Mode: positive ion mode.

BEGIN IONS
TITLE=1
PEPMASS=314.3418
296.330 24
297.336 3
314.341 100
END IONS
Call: Ion C20H44NO+, likely [M+H]+ of C20H43NO; structure open. Confidence 0.98. Eluted at 8.9 min.
Peak formulas, by exact mass: 296.330 C20H42N+ (loss of H2O) | 314.341 C20H44NO+ (precursor)

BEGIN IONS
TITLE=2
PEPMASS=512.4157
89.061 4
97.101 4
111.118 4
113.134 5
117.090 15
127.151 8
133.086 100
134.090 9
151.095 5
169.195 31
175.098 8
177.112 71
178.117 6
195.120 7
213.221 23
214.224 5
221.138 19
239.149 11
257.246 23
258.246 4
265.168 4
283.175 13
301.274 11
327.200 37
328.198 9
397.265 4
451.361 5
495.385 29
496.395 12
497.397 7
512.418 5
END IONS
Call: Tentatively Dodecylheptaglycol, CCCCCCCCCCCCOCCOCCOCCOCCOCCOCCOCCO or a related isomer (C26H54O8, [M+NH4]+). Confidence 0.64. Eluted at 8.7 min.
Peak formulas, by exact mass: 89.061 C4H9O2+ | 97.101 C7H13+ | 111.118 C8H15+ | 113.134 C8H17+ | 117.090 C6H13O2+ | 133.086 C6H13O3+ | 151.095 C6H15O4+ | 169.195 C12H25+ | 177.112 C8H17O4+ | 213.221 C14H29O+ | 221.138 C10H21O5+ | 239.149 C10H23O6+ | 257.246 C16H33O2+ | 283.175 C12H27O7+ | 327.200 C14H31O8+ (loss of C12H27N) | 328.198 C13H30NO8+ (loss of C13H28) | 451.361 C24H51O7+ (loss of C2H7NO) | 495.385 C26H55O8+ (loss of NH3) | 512.418 C26H58NO8+ (precursor)
Structure candidates for C26H54O8 [M+NH4]+, most likely first: 0.64 Dodecylheptaglycol, CCCCCCCCCCCCOCCOCCOCCOCCOCCOCCOCCO | 0.36 something else

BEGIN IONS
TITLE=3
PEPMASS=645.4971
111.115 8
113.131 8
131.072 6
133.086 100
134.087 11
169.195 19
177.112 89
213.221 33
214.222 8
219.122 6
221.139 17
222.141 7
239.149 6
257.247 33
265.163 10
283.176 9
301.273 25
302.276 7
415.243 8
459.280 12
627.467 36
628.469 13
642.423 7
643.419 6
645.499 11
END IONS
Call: Fragments with one fitting formula: 169.195 C12H25+, 113.131 C8H17+, 111.115 C8H15+. Tentative formulas, best first: C35H70N2O6P+ (score 0.31, explains 90%); C34H69N4O5S+ (score 0.25, explains 94%); C37H65N4O5+ (score 0.23, explains 87%). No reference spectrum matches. Eluted at 8.6 min.

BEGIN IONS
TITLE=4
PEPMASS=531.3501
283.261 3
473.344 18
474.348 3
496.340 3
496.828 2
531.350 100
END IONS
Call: Tentatively CCCCCCCCCCCCOCCOCCOCCOCCOCCOCCOCC(=O)O or a related isomer (C26H52O9, [M+Na]+). Likely class: Carboxylic acids and derivatives. A better scan would help confirm this. Confidence 0.65. Eluted at 8.7 min.
Peak formulas, by exact mass: 283.261 C18H35O2+ | 531.350 C26H52NaO9+ (precursor)
Structure candidates for C26H52O9 [M+Na]+, most likely first: 0.65 CCCCCCCCCCCCOCCOCCOCCOCCOCCOCCOCC(=O)O | 0.35 something else

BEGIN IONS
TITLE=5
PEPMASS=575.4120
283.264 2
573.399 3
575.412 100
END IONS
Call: Tentative composition C29H60NaO9+. This ion alone may not settle the call. Eluted at 9.1 min.

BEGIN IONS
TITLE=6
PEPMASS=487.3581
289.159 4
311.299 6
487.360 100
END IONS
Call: Tentative composition C25H52NaO7+. This ion alone may not settle the call. Eluted at 8.9 min.

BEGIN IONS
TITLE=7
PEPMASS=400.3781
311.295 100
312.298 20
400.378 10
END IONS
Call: Tentatively 2-hydroxyethyl-dimethyl-(2-octadecanoyloxyethyl)azanium, CCCCCCCCCCCCCCCCCC(=O)OCC[N+](C)(C)CCO or a related isomer (C24H50NO3, [M]+). Confidence 0.59. Eluted at 9.0 min.
Peak formulas, by exact mass: 311.295 C20H39O2+ (loss of C4H11NO) | 400.378 C24H50NO3+ (precursor)
Structure candidates for C24H50NO3 [M]+, most likely first: 0.59 2-hydroxyethyl-dimethyl-(2-octadecanoyloxyethyl)azanium, CCCCCCCCCCCCCCCCCC(=O)OCC[N+](C)(C)CCO | 0.41 something else

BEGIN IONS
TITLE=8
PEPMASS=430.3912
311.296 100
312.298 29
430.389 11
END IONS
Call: Tentatively bis(2-hydroxyethyl)-methyl-(2-octadecanoyloxyethyl)azanium, CCCCCCCCCCCCCCCCCC(=O)OCC[N+](C)(CCO)CCO or a related isomer (C25H52NO4, [M]+). Confidence 0.62. Eluted at 8.8 min.
Peak formulas, by exact mass: 311.296 C20H39O2+ (loss of C5H13NO2) | 430.389 C25H52NO4+ (precursor)
Structure candidates, most likely first: 0.62 bis(2-hydroxyethyl)-methyl-(2-octadecanoyloxyethyl)azanium, CCCCCCCCCCCCCCCCCC(=O)OCC[N+](C)(CCO)CCO as [M]+ | 0.04 2-(2-prop-2-enoxyethoxy)ethyl octadecanoate, C=CCOCCOCCOC(=O)CCCCCCCCCCCCCCCCC as [M+NH4]+ | 0.03 2-[2-[2-(methylamino)ethoxy]ethoxy]ethyl octadecanoate, CCCCCCCCCCCCCCCCCC(=O)OCCOCCOCCNC as [M+H]+ | 0.31 something else

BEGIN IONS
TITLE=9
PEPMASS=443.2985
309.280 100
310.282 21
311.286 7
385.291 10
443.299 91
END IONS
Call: Ion C22H44NaO7+, likely [M+Na]+ of C22H44O7; structure open. A better scan would help confirm this. Confidence 0.72. Eluted at 8.8 min.
Structure candidates for C22H44O7 [M+Na]+, most likely first: 0.37 3,6,9,12,15-Pentaoxaheptacosanoicacid, CCCCCCCCCCCCOCCOCCOCCOCCOCC(=O)O | 0.63 something else

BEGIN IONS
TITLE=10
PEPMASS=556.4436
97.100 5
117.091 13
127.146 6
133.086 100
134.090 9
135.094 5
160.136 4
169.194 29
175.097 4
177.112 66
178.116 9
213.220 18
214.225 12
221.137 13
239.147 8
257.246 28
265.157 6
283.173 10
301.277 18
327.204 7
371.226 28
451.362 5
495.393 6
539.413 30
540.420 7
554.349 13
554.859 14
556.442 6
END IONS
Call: Tentatively Octaethylene glycol monododecyl ether, CCCCCCCCCCCCOCCOCCOCCOCCOCCOCCOCCOCCO or a related isomer (C28H58O9, [M+NH4]+). Likely class: Organooxygen compounds. Confidence 0.59. Eluted at 8.7 min.
Peak formulas, by exact mass: 97.100 C7H13+ | 117.091 C6H13O2+ | 133.086 C6H13O3+ | 169.194 C12H25+ | 175.097 C8H15O4+ | 177.112 C8H17O4+ | 213.220 C14H29O+ | 221.137 C10H21O5+ | 239.147 C10H23O6+ | 257.246 C16H33O2+ | 283.173 C12H27O7+ | 327.204 C14H31O8+ | 371.226 C16H35O9+ (loss of C12H27N) | 451.362 C24H51O7+ (loss of C4H11NO2) | 495.393 C26H55O8+ (loss of C2H7NO) | 539.413 C28H59O9+ (loss of NH3) | 556.442 C28H62NO9+ (precursor)
Structure candidates for C28H58O9 [M+NH4]+, most likely first: 0.59 Octaethylene glycol monododecyl ether, CCCCCCCCCCCCOCCOCCOCCOCCOCCOCCOCCOCCO | 0.41 something else

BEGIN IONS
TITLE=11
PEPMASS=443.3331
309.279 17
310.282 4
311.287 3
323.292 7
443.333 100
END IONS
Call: Ion C23H48NaO6+, likely [M+Na]+ of C23H48O6; structure open. This ion alone may not settle the call. Confidence 0.82. Eluted at 8.9 min.

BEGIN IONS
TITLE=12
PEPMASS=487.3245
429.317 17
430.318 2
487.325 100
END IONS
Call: [M+Na]+ of C24H48O8; probably 3,6,9,12,15,18-Hexaoxatriacontanoic acid, CCCCCCCCCCCCOCCOCCOCCOCCOCCOCC(=O)O or a near isomer. Likely class: Carboxylic acids and derivatives. Confidence 0.75. Eluted at 8.7 min.
Structure candidates for C24H48O8 [M+Na]+, most likely first: 0.75 3,6,9,12,15,18-Hexaoxatriacontanoic acid, CCCCCCCCCCCCOCCOCCOCCOCCOCCOCC(=O)O | 0.25 something else

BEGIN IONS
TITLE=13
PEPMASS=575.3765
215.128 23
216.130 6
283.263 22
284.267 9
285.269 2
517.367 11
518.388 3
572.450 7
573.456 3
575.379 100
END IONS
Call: Ion C28H56NaO10+, likely [M+Na]+ of C28H56O10; structure open. This ion alone may not settle the call. Confidence 0.85. Eluted at 8.7 min.
Peak formulas, by exact mass: 283.263 C18H35O2+ | 575.379 C28H56NaO10+ (precursor)

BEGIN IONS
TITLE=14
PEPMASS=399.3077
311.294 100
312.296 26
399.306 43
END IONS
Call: Tentatively 2-[2-[2-(2-tridecan-7-yloxyethoxy)ethoxy]ethoxy]ethanol, CCCCCCC(CCCCCC)OCCOCCOCCOCCO or a related isomer (C21H44O5, [M+Na]+). This ion alone may not settle the call. Confidence 0.51. Eluted at 8.9 min.
Peak formulas, by exact mass: 311.294 C20H39O2+ (loss of CH5NaO3) | 399.306 C21H44NaO5+ (precursor)

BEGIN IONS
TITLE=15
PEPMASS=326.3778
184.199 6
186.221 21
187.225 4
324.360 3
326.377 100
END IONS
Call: Tentatively Didecyl-dimethylammonium, CCCCCCCCCC[N+](C)(C)CCCCCCCCCC or a related isomer (C22H48N, [M]+). Confidence 0.68. Eluted at 8.8 min.
Peak formulas, by exact mass: 186.221 C12H28N+ (loss of C10H20) | 326.377 C22H48N+ (precursor)
Structure candidates for C22H48N [M]+, most likely first: 0.68 Didecyl-dimethylammonium, CCCCCCCCCC[N+](C)(C)CCCCCCCCCC | 0.32 something else

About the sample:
Study organism: Homo sapiens
Instrument: maXis
Sample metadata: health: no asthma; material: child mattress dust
Data set: Mattress Dust
Keywords: asthma
MassIVE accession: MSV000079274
